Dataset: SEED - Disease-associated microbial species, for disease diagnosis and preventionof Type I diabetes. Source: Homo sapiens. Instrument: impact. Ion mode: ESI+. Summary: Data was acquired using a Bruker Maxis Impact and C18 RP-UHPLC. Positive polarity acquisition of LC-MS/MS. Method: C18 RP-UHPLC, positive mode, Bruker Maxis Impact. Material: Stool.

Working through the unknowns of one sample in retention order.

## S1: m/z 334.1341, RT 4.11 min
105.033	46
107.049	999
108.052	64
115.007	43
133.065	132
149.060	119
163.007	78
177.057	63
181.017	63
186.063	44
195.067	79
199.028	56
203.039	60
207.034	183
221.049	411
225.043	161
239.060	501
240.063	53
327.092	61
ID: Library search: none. Tentative formulas, best first: C14H24NO6S+ (score 0.08, explains 87%).

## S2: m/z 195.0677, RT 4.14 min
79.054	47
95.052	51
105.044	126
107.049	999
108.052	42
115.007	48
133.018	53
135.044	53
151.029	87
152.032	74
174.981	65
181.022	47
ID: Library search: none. Tentative formulas, best first: C10H12ClN2+ (score 0.29, explains 43%).

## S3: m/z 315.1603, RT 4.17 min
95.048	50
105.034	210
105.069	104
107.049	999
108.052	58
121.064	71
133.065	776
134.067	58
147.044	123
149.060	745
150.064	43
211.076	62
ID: [M+H]+ of C19H22O4; probably Platyphyllonol, O=C(CCc1ccc(O)cc1)CC(O)CCc1ccc(O)cc1 or a near isomer.
Annotated peaks: 95.048: C6H7O+ | 105.034: C7H5O+ | 105.069: C8H9+ | 107.049: C7H7O+ | 121.064: C8H9O+ (C11H14O3 lost) | 133.065: C9H9O+ (C10H14O3 lost) | 147.044: C9H7O2+ (C10H16O2 lost) | 149.060: C9H9O2+ (C10H14O2 lost) | 211.076: C14H11O2+ (C5H12O2 lost)
Structure candidates for C19H22O4 [M+H]+, most likely first: Platyphyllonol, O=C(CCc1ccc(O)cc1)CC(O)CCc1ccc(O)cc1: 0.35 | something else: 0.65

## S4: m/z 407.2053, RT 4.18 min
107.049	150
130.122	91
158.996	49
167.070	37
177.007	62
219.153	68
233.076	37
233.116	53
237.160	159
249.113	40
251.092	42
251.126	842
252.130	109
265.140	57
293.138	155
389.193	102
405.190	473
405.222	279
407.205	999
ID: Ion formula probably C20H32NaO7+.
Annotated peaks: 107.049: C7H7O+ | 265.140: C13H22NaO4+ (C7H10O3 lost) | 389.193: C20H30NaO6+ (H2O lost) | 407.205: precursor

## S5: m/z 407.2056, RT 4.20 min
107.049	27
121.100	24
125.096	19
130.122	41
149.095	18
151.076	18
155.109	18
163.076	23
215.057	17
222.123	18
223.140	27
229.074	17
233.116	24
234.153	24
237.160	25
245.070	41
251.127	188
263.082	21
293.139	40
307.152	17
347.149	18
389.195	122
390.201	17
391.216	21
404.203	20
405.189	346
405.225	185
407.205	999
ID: Ion formula probably C20H32NaO7+. A better scan would help confirm this.

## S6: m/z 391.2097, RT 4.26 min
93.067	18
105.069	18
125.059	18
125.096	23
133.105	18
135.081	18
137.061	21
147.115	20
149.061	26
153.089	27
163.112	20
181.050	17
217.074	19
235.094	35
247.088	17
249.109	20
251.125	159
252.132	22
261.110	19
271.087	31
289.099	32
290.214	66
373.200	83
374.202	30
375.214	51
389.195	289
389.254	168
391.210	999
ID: Ion formula probably C20H32NaO6+.

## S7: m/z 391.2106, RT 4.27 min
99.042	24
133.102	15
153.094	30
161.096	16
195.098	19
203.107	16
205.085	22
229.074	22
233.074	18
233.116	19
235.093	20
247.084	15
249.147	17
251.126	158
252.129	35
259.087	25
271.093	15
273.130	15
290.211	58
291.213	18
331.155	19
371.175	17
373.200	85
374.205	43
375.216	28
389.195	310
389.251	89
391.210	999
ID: Ion formula probably C20H32NaO6+. A better scan would help confirm this.

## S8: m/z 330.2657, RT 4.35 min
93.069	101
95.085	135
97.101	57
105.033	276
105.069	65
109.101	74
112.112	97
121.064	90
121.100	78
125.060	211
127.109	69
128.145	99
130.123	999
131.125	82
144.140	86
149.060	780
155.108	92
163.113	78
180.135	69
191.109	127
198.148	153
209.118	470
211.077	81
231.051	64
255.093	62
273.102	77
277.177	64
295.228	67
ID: Ion formula probably C18H36NO4+. A better scan would help confirm this.
Annotated peaks: 93.069: C7H9+ | 95.085: C7H11+ | 97.101: C7H13+ | 105.033: C7H5O+ | 105.069: C8H9+ | 109.101: C8H13+ | 112.112: C7H14N+ | 121.064: C8H9O+ | 121.100: C9H13+ | 125.060: C7H9O2+ | 128.145: C8H18N+ | 130.123: C7H16NO+ | 144.140: C8H18NO+ (C10H18O3 lost) | 149.060: C9H9O2+ (C9H27NO2 lost) | 155.108: C9H15O2+ (C9H21NO2 lost) | 163.113: C11H15O+ (C7H21NO3 lost) | 198.148: C11H20NO2+ (C7H16O2 lost) | 295.228: C18H31O3+ (H2O + NH3 lost)

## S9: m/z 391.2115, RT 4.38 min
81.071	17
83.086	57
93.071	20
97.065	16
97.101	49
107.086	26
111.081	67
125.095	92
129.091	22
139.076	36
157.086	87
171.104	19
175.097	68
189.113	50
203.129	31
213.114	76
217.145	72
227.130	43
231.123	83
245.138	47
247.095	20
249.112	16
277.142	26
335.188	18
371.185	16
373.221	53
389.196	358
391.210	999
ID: Ion formula probably C20H32NaO6+.
Annotated peaks: 81.071: C6H9+ | 83.086: C6H11+ | 93.071: C7H9+ | 97.065: C6H9O+ | 97.101: C7H13+ | 107.086: C8H11+ | 111.081: C7H11O+ | 129.091: C7H13O2+ | 139.076: C8H11O2+ | 157.086: C8H13O3+ | 171.104: C9H15O3+ | 175.097: C8H15O4+ | 189.113: C9H17O4+ | 203.129: C10H19O4+ (C10H13NaO2 lost) | 213.114: C11H17O4+ (C9H15NaO2 lost) | 217.145: C11H21O4+ (C9H11NaO2 lost) | 227.130: C12H19O4+ (C8H13NaO2 lost) | 247.095: C12H16NaO4+ (C8H16O2 lost) | 335.188: C19H27O5+ (CH5NaO lost) | 391.210: precursor

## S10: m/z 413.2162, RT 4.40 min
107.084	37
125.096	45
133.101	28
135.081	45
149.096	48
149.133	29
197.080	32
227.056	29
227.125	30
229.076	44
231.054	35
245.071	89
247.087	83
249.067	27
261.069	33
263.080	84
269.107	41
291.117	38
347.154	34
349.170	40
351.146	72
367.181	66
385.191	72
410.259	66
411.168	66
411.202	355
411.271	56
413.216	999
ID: Ion formula probably C19H34NaO8+. This ion alone may not settle the call.

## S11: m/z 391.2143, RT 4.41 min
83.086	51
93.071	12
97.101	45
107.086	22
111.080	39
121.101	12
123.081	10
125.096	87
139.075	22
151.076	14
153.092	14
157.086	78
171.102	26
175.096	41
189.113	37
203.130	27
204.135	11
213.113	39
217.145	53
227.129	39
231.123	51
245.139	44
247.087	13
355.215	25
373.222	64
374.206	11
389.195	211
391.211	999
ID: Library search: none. Tentative formulas, best first: C23H27N4O2+ (score 0.32, explains 94%); C22H31O6+ (score 0.17, explains 94%); C19H35O6S+ (score 0.09, explains 94%). Small ions: 97.101 C7H13+, 93.071 C7H9+, 83.086 C6H11+.

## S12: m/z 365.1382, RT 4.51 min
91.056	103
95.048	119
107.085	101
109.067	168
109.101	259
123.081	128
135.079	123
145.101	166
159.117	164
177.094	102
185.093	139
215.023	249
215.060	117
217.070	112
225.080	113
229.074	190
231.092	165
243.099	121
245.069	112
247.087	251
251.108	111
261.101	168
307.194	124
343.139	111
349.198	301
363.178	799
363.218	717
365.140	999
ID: Ion formula probably C20H22NaO5+. This ion alone may not settle the call.

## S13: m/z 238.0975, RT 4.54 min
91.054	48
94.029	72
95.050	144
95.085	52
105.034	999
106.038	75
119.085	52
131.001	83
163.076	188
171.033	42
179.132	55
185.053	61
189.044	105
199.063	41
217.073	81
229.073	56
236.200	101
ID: Ion formula probably C14H12N3O+.
Annotated peaks: 91.054: C7H7+ (C7H5N3O lost) | 94.029: C5H4NO+ (C9H8N2 lost) | 95.050: C6H7O+ (C8H5N3 lost) | 105.034: C7H5O+ (C7H7N3 lost)
Structure candidates for C14H11N3O [M+H]+, most likely first: (2-amino-3H-benzimidazol-5-yl)-phenylmethanone, Nc1nc2ccc(C(=O)c3ccccc3)cc2[nH]1: 0.28 | something else: 0.72

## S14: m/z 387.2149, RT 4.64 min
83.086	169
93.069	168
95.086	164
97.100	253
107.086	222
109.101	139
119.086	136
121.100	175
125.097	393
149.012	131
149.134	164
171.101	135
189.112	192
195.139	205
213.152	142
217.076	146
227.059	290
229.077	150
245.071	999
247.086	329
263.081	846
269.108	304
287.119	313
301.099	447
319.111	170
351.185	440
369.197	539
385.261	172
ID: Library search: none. No formula scored well. Small ions: 149.134 C11H17+, 107.086 C8H11+, 97.100 C7H13+, 83.086 C6H11+.

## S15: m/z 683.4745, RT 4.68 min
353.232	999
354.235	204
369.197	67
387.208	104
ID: Ion formula probably C36H68NaO10+.

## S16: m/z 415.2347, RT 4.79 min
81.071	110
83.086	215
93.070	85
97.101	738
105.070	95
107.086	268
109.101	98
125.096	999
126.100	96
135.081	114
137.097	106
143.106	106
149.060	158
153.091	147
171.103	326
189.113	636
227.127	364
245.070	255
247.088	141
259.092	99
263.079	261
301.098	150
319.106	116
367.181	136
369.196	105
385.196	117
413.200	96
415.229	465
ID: Ion formula probably C21H35O8+.
Annotated peaks: 81.071: C6H9+ | 83.086: C6H11+ | 93.070: C7H9+ | 97.101: C7H13+ | 105.070: C8H9+ | 107.086: C8H11+ | 109.101: C8H13+ | 125.096: C8H13O+ | 135.081: C9H11O+ | 137.097: C9H13O+ | 143.106: C8H15O2+ | 149.060: C9H9O2+ | 153.091: C9H13O2+ | 171.103: C9H15O3+ | 189.113: C9H17O4+ | 227.127: C12H19O4+ (C9H16O4 lost) | 263.079: C10H15O8+ (C11H20 lost) | 415.229: precursor

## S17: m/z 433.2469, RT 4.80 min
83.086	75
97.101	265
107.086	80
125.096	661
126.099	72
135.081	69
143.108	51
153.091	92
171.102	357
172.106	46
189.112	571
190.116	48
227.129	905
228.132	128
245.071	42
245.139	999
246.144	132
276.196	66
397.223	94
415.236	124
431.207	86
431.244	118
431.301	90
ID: Likely magnesium adduct ion: MgC18H39N3O5S+.

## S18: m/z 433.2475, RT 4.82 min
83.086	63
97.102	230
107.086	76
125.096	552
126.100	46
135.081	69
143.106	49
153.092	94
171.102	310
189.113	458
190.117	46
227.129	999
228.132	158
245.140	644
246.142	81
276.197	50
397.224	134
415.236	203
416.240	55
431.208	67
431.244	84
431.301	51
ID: Likely magnesium adduct ion: MgC18H39N3O5S+.

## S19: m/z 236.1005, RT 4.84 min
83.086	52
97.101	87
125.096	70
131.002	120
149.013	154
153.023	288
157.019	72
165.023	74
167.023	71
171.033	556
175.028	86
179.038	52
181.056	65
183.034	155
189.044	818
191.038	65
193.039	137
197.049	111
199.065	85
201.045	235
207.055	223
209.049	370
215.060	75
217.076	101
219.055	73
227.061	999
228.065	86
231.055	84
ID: Likely calcium adduct ion: CaC8H22NO2S+.
